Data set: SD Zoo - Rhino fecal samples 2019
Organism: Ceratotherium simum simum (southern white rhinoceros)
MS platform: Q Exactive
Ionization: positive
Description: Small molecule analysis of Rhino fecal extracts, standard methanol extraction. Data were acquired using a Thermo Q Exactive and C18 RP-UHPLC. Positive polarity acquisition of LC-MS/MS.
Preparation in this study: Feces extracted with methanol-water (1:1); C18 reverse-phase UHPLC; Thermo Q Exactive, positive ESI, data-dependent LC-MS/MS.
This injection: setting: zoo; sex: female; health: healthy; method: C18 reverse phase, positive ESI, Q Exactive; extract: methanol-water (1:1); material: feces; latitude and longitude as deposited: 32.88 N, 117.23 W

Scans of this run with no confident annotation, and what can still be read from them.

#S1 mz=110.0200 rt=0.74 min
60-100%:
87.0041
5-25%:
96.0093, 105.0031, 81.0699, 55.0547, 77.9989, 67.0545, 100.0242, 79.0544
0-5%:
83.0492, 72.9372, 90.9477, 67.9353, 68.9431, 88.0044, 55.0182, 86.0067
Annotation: Likely magnesium adduct ion: MgC2H4N3O+. A better scan would help confirm this.

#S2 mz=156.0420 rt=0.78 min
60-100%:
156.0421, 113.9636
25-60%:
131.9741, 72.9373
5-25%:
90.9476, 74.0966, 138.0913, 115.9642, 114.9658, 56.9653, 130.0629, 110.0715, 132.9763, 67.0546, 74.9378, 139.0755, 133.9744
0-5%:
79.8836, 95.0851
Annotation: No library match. Formula: undetermined.

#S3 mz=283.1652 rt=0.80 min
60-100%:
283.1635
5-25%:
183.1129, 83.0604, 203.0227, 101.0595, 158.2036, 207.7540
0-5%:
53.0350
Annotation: Ion formula probably C14H23N2O4+. A better scan would help confirm this.
Peak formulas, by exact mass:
83.0604 C4H7N2+
101.0595 C5H9O2+
183.1129 C9H15N2O2+
283.1635 C14H23N2O4+ (precursor)

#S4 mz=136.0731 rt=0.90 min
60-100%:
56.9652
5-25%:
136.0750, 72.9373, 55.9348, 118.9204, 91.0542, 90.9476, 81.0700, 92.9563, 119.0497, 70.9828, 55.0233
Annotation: Reads as inorganic or metal-containing ion.

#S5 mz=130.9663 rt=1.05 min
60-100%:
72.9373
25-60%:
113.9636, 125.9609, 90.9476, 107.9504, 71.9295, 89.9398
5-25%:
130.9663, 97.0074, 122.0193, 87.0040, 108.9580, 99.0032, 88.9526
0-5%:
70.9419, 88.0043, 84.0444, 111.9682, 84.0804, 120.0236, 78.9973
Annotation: Reads as inorganic or metal-containing ion.

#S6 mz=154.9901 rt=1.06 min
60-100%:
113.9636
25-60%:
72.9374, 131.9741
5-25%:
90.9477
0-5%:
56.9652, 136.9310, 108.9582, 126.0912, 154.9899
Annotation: Reads as inorganic or metal-containing ion.

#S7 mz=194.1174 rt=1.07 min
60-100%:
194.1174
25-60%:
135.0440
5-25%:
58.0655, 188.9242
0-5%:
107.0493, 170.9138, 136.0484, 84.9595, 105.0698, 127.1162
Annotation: Tentatively (4-carboxyphenyl)methyl-trimethylazanium, C[N+](C)(C)Cc1ccc(C(=O)O)cc1 (C11H16NO2, [M]+).
Peak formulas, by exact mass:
58.0655 C3H8N+
107.0493 C7H7O+ loss of C4H9NO
135.0440 C8H7O2+ loss of C3H9N
194.1174 C11H16NO2+ (precursor)
Possible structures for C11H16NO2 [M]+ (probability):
57% (4-carboxyphenyl)methyl-trimethylazanium, C[N+](C)(C)Cc1ccc(C(=O)O)cc1
6% (3-carboxyphenyl)methyl-trimethylazanium, C[N+](C)(C)Cc1cccc(C(=O)O)c1
37% something else

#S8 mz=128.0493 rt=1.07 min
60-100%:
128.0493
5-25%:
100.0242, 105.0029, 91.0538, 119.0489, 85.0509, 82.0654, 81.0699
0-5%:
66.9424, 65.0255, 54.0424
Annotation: Ion formula probably C9H6N+. Another ion of the same compound would help confirm this.
